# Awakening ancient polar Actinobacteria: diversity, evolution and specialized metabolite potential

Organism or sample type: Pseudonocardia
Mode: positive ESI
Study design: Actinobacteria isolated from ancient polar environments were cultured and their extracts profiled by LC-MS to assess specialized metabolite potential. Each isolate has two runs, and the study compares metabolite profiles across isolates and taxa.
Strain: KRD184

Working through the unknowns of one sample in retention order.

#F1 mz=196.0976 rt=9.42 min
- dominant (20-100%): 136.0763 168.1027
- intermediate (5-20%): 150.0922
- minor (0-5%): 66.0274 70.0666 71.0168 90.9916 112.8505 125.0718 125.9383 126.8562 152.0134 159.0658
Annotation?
Tentative composition C10H14NO3+. This spectrum alone may not be enough to confirm it.
Peak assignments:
- 168.1027 C9H14NO2+ (loss of CO)
- 150.0922 C9H12NO+ (loss of CH2O2)
- 136.0763 C8H10NO+ (loss of C2H4O2)

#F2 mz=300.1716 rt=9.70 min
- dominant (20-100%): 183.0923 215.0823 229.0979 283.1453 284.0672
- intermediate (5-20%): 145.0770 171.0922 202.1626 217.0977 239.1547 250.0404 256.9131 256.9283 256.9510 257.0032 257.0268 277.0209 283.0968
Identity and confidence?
Likely formula C17H21N3O2 ([M+H]+, ion C17H22N3O2+).
Peak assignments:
- 283.1453 C17H19N2O2+ (loss of NH3)
- 239.1547 C16H19N2+ (loss of CH3NO2)
- 229.0979 C13H13N2O2+ (loss of C4H9N)
- 217.0977 C12H13N2O2+ (loss of C5H9N)
- 215.0823 C12H11N2O2+ (loss of C5H11N)
- 183.0923 C12H11N2+ (loss of C5H11NO2)
- 171.0922 C11H11N2+ (loss of C6H11NO2)
- 145.0770 C9H9N2+ (loss of C8H13NO2)

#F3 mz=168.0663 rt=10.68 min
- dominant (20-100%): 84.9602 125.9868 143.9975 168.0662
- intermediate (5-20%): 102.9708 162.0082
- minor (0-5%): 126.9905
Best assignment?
Tentative composition C8H10NO3+. This spectrum alone may not be enough to confirm it. Much of the strong signal is not assigned to this ion.

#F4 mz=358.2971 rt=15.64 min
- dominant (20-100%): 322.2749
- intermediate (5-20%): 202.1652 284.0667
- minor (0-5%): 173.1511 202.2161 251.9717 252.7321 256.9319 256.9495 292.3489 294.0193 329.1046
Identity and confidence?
Tentative composition C20H40NO4+.
Peak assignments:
- 322.2749 C20H36NO2+ (loss of 2 H2O)

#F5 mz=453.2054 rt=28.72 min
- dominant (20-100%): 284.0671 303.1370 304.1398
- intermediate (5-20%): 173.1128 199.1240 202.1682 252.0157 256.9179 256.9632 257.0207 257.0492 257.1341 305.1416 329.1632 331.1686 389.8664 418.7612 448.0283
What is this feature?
No annotation.
